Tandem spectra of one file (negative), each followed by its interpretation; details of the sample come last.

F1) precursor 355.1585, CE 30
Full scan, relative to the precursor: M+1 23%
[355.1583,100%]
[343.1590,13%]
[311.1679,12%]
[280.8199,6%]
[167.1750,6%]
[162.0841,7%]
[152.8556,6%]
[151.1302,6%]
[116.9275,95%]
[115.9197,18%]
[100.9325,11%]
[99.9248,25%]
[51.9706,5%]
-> Likely iron adduct ion: FeC17H31O4-. Estimated probability 0.54. RT 270 s.

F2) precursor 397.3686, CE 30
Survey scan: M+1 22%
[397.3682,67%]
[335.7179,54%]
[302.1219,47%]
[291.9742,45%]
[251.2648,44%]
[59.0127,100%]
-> Ion formula probably C25H49O3-. A better scan would help confirm this. Much of the strong signal is not assigned to this ion. RT 265 s.

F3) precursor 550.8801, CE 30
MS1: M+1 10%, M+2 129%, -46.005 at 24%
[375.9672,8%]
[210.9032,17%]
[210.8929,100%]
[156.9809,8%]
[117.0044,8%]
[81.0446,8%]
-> Likely inorganic or metal-containing ion. Estimated probability 0.65. RT 278 s.

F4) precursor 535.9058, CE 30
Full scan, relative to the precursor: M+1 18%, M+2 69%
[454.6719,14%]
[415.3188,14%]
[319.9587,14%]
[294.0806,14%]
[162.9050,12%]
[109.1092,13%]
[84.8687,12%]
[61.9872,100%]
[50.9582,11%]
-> Likely inorganic or metal-containing ion. Estimated probability 0.65. RT 269 s.

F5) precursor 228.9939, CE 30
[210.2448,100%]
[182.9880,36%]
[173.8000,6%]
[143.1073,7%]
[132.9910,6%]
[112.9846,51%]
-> The ion is C4H3F6O4-. A better scan would help confirm this. RT 273 s.

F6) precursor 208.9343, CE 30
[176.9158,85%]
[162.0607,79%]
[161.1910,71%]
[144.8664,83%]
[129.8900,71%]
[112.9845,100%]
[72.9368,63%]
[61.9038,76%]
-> Likely inorganic or metal-containing ion. Estimated probability 0.65. RT 267 s.

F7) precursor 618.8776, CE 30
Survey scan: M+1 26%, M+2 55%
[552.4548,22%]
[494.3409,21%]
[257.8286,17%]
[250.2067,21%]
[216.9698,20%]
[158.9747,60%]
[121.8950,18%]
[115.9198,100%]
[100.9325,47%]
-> Likely inorganic or metal-containing ion. Estimated probability 0.65. RT 267 s.

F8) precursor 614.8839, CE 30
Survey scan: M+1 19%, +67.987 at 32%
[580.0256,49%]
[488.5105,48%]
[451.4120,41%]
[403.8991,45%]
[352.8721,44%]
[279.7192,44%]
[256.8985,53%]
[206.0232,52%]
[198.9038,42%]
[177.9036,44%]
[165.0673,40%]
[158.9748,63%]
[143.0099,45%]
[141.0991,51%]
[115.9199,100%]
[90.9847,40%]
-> Likely inorganic or metal-containing ion. Estimated probability 0.65. RT 265 s.

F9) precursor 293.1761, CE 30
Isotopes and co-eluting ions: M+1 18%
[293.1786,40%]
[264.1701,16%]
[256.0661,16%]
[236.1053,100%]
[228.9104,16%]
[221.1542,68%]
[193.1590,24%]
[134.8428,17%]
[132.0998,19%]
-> C17H25O4-; most likely C17H26O4 as [M-H]-. No structure assigned. Estimated probability 0.90. RT 273 s.
Annotated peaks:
- 193.1590 = C13H21O-
- 221.1542 = C14H21O2- (C3H4O2 lost)
- 236.1053 = C13H16O4-•
- 293.1786 = C17H25O4- (precursor)

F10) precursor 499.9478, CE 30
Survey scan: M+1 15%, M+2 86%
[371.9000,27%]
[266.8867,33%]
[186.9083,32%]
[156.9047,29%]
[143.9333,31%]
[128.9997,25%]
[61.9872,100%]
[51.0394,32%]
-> Likely inorganic or metal-containing ion. Estimated probability 0.65. RT 276 s.

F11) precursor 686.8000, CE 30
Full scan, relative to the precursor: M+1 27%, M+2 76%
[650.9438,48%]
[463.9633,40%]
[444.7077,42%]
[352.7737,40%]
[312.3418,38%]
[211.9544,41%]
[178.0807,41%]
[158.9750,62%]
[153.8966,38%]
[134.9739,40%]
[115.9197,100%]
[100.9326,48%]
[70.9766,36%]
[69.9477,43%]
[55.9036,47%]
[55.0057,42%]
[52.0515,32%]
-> Likely inorganic or metal-containing ion. Estimated probability 0.65. RT 271 s.

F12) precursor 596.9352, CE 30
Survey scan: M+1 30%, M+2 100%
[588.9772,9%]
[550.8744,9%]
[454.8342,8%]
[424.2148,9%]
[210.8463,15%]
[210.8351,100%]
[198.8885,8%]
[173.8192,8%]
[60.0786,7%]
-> Likely inorganic or metal-containing ion. Estimated probability 0.65. RT 275 s.

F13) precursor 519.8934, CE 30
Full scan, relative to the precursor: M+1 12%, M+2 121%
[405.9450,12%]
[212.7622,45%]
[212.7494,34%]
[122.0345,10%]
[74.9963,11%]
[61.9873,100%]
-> Likely inorganic or metal-containing ion. Estimated probability 0.65. RT 273 s.

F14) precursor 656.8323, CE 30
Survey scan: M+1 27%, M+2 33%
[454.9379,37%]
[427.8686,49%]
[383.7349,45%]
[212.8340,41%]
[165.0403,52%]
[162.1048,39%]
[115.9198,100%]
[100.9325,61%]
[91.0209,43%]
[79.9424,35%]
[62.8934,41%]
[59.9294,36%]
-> Likely inorganic or metal-containing ion. Estimated probability 0.65. RT 272 s.

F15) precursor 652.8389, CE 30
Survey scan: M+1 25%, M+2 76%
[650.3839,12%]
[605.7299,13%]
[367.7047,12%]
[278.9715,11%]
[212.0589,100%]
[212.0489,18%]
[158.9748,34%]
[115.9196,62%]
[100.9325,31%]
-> Likely inorganic or metal-containing ion. Estimated probability 0.65. RT 274 s.

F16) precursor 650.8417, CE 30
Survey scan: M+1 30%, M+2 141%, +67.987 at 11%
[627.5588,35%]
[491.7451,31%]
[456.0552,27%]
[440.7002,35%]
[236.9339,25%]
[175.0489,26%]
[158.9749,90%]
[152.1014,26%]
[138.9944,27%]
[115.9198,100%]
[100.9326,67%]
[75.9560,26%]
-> Likely inorganic or metal-containing ion. Estimated probability 0.65. RT 275 s.

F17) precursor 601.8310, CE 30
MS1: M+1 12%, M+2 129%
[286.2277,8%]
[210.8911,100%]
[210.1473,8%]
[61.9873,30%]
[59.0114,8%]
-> Likely inorganic or metal-containing ion. Estimated probability 0.65. RT 267 s.

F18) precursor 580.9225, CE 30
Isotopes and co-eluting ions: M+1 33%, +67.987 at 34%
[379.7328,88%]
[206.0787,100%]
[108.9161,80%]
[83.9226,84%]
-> Likely inorganic or metal-containing ion. Estimated probability 0.65. RT 266 s.

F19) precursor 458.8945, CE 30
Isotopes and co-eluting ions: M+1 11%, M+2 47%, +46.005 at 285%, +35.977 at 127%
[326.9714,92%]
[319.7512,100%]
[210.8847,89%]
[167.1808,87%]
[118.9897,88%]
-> Likely inorganic or metal-containing ion. Estimated probability 0.65. RT 277 s.

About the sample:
Acquired on: Thermo Q Exactive HF-X Orbitrap
Method: reversed phase C30, polarity switching
Run type: pooled QC
Sample metadata: material: Blood (plasma); sec fraction: QC Pool; chromatography: Reversed phase; Thermo Accucore C30 (150 x 2.1 mm, 2.6 µm); sample source: Plasma VLDL Fraction
Project: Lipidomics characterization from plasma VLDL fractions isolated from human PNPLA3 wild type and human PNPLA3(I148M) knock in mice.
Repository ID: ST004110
